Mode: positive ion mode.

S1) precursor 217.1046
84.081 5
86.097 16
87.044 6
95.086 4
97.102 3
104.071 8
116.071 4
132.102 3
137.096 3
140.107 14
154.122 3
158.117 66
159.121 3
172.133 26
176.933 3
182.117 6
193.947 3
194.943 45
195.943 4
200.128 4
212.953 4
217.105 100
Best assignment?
Likely inorganic or metal-containing ion. A better scan would help confirm this. (p = 0.78). tR 0.9 min.

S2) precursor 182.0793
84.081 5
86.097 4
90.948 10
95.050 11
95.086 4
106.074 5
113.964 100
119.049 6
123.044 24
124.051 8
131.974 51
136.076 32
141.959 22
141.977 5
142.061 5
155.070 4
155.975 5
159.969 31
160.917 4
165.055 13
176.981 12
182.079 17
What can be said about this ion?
Fragments with one fitting formula: 124.051 C5H6N3O+. No formula scored well. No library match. tR 0.9 min.

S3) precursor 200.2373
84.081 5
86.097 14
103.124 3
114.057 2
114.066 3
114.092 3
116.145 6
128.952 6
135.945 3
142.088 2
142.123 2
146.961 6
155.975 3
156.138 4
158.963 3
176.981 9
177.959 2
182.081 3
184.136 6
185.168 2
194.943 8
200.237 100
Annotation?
Likely inorganic or metal-containing ion. A better scan would help confirm this. (p = 0.78). tR 0.9 min.

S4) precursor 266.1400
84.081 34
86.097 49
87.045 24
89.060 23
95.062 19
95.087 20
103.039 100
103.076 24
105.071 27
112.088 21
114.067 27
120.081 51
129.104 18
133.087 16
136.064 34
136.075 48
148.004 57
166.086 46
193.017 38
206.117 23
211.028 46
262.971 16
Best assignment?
Fragments with one fitting formula: 120.081 C8H10N+, 103.076 C5H11O2+, 103.039 C4H7O3+, 89.060 C4H9O2+, 86.097 C5H12N+, 84.081 C5H10N+. Commonly read as 120.081 (phenylalanine immonium), 89.060 (polyethylene glycol unit), 86.097 (leucine or isoleucine immonium), though other structures fit. No formula scored well. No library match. tR 1.0 min.

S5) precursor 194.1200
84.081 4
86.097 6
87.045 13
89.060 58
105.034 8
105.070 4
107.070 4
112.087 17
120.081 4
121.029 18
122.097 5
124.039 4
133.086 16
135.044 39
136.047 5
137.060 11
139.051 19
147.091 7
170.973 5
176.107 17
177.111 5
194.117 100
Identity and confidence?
Fragments with one fitting formula: 89.060 C4H9O2+, 87.045 C4H7O2+, 86.097 C5H12N+, 84.081 C5H10N+. Commonly read as 89.060 (polyethylene glycol unit), though other structures fit. No formula scored well. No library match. tR 1.0 min.

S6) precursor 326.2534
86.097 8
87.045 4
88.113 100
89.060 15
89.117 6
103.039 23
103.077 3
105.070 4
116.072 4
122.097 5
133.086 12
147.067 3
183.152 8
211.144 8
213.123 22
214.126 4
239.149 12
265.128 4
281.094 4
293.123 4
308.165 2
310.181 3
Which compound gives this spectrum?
Tentative composition C15H36NO6+. This spectrum alone may not be enough to confirm it. (p = 0.69). tR 0.8 min.
Peaks: 87.045: C4H7O2+; 89.060: C4H9O2+; 103.039: C4H7O3+; 105.070: C8H9+; 239.149: C10H23O6+

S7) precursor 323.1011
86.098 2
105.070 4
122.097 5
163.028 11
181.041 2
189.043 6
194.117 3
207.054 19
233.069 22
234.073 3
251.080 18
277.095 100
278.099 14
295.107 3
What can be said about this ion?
Likely metal adduct ion. (p = 0.51). tR 0.8 min.

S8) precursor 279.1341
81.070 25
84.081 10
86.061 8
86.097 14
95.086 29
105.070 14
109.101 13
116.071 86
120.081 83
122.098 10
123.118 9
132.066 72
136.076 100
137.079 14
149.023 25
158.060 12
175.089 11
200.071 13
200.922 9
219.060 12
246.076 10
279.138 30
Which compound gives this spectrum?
[M+H]+ of C14H18N2O4; probably tyrosyl-proline, NC(Cc1ccc(O)cc1)C(=O)N1CCCC1C(=O)O or a near isomer. Class: Carboxylic acids and derivatives. (p = 0.72). tR 0.8 min.
Peaks: 81.070: C6H9+; 84.081: C5H10N+; 86.097: C5H12N+; 95.086: C7H11+; 105.070: C8H9+; 109.101: C8H13+; 116.071: C5H10NO2+; 120.081: C8H10N+; 132.066: C5H10NO3+; 136.076: C8H10NO+; 149.023: C8H5O3+; 158.060: C10H8NO+; 200.071: C12H10NO2+
Ranked candidates for C14H18N2O4 [M+H]+: tyrosyl-proline, NC(Cc1ccc(O)cc1)C(=O)N1CCCC1C(=O)O (0.23); NC(Cc1ccccc1)C(=O)N1CC(O)CC1C(=O)O (0.10); not listed (0.67)

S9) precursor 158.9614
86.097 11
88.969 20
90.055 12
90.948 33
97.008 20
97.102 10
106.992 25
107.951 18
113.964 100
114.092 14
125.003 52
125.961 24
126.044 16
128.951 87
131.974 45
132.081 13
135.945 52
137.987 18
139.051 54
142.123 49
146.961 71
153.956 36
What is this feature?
Likely inorganic or metal-containing ion. (p = 0.80). tR 0.9 min.

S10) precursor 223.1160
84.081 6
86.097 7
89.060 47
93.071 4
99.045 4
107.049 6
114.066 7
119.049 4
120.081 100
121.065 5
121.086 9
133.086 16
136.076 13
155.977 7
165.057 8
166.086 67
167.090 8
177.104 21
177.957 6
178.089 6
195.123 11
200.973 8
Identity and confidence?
Ion C12H16NO3+, likely [M+H]+ of C12H15NO3; structure open. Class: Carboxylic acids and derivatives. What was isolated is the M+1 isotope of that ion. (p = 0.84). tR 0.9 min.

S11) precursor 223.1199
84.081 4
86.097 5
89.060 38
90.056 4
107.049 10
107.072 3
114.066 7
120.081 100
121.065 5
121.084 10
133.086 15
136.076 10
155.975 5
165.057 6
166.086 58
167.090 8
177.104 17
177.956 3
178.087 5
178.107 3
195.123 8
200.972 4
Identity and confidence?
Fragments with one fitting formula: 120.081 C8H10N+, 114.066 C4H8N3O+, 89.060 C4H9O2+, 86.097 C5H12N+. Commonly read as 120.081 (phenylalanine immonium), 89.060 (polyethylene glycol unit), though other structures fit. No formula scored well. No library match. tR 1.0 min.

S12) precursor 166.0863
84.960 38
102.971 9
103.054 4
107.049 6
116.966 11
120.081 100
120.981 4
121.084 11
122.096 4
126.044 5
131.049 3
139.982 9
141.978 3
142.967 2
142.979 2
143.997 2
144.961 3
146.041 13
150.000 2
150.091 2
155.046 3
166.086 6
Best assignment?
The ion is C9H12NO2+. A better scan would help confirm this. (p = 0.97). tR 1.0 min.
Peaks: 107.049: C7H7O+; 120.081: C8H10N+; 166.086: C9H12NO2+ (precursor)
Ranked candidates: Cinnamic acid, O=C(O)C=Cc1ccccc1 as [M+NH4]+ (0.20); Phenylalanine, NC(Cc1ccccc1)C(=O)O as [M+H]+ (0.04); not listed (0.76)

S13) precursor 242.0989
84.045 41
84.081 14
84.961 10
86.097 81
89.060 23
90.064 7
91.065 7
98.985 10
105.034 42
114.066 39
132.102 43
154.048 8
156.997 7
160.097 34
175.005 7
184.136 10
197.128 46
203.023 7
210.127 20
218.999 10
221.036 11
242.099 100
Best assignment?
Fragments with one fitting formula: 89.060 C4H9O2+, 86.097 C5H12N+, 84.081 C5H10N+, 84.045 C4H6NO+. Commonly read as 89.060 (polyethylene glycol unit), 86.097 (leucine or isoleucine immonium), 84.081 (lysine or pipecolate immonium), though other structures fit. No formula scored well. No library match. tR 0.8 min.

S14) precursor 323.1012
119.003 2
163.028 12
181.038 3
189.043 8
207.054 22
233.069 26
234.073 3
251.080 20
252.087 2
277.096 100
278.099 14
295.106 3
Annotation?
Likely metal adduct ion. (p = 0.51). tR 0.9 min.

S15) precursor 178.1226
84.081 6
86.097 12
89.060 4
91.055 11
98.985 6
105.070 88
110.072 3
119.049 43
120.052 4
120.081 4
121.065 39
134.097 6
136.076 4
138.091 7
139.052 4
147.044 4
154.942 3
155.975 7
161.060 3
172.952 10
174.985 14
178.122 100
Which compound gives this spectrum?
Ion C11H16NO+, likely [M+H]+ of C11H15NO; structure open. (p = 0.80). tR 0.9 min.
Peaks: 84.081: C5H10N+; 86.097: C5H12N+; 91.055: C7H7+; 105.070: C8H9+; 119.049: C8H7O+; 120.081: C8H10N+; 121.065: C8H9O+; 134.097: C9H12N+; 136.076: C8H10NO+; 138.091: C8H12NO+; 178.122: C11H16NO+ (precursor)

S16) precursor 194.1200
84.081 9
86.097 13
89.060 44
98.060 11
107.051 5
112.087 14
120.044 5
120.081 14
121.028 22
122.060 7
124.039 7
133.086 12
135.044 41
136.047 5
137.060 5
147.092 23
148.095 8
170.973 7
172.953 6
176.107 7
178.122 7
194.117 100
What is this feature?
Fragments with one fitting formula: 89.060 C4H9O2+, 86.097 C5H12N+, 84.081 C5H10N+. Commonly read as 89.060 (polyethylene glycol unit), 86.097 (leucine or isoleucine immonium), 84.081 (lysine or pipecolate immonium), though other structures fit. No formula scored well. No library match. tR 0.8 min.

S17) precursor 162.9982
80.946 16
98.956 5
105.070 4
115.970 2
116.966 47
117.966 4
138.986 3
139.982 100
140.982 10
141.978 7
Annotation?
Likely inorganic or metal-containing ion. (p = 0.80). tR 0.9 min.

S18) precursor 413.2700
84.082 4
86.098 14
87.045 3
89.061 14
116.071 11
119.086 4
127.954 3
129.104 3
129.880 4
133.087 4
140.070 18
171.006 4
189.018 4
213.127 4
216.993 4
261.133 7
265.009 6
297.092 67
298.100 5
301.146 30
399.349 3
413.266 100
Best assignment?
Fragments with one fitting formula: 119.086 C9H11+, 116.071 C5H10NO2+, 84.082 C5H10N+. No formula scored well. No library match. tR 0.9 min.

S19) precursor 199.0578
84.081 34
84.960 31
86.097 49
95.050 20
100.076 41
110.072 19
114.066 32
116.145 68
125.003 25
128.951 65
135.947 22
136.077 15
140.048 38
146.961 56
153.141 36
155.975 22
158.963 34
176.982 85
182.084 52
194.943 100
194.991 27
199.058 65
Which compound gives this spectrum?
No formula scored well. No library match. tR 0.9 min.

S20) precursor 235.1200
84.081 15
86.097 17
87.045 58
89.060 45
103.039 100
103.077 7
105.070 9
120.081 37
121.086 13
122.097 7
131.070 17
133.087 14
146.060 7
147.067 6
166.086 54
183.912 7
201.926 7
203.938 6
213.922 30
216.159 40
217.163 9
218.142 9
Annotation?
Fragments with one fitting formula: 122.097 C8H12N+, 120.081 C8H10N+, 105.070 C8H9+, 89.060 C4H9O2+, 87.045 C4H7O2+, 86.097 C5H12N+, 84.081 C5H10N+. Commonly read as 120.081 (phenylalanine immonium), 89.060 (polyethylene glycol unit), 86.097 (leucine or isoleucine immonium), though other structures fit. No formula scored well. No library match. tR 0.9 min.

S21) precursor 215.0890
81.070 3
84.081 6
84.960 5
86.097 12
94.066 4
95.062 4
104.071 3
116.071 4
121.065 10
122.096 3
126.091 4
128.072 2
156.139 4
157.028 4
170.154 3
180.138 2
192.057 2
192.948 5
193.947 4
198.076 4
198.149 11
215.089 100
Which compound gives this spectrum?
Fragments with one fitting formula: 122.096 C8H12N+, 104.071 C4H10NO2+, 94.066 C6H8N+, 84.081 C5H10N+. Commonly read as 84.081 (lysine or pipecolate immonium), though other structures fit. No formula scored well. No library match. tR 0.9 min.

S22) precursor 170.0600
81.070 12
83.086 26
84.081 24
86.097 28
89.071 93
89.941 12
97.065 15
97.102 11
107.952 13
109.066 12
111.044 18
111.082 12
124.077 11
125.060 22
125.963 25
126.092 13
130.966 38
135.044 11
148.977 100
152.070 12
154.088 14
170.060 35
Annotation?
Tentative composition C11H8NO+. This ion alone may not settle the call. Some main peaks are unassigned, so the spectrum may be mixed. tR 1.0 min.

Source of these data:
Organism: Homo sapiens
Instrument: Q Exactive
Preparation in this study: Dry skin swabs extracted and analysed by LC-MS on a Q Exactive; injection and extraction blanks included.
This injection: clinical group: post rupture; material: skin swab, left hip (dry swab); time: 18 days since placement
Project: Swabs from Forensics Body Decomposition Project
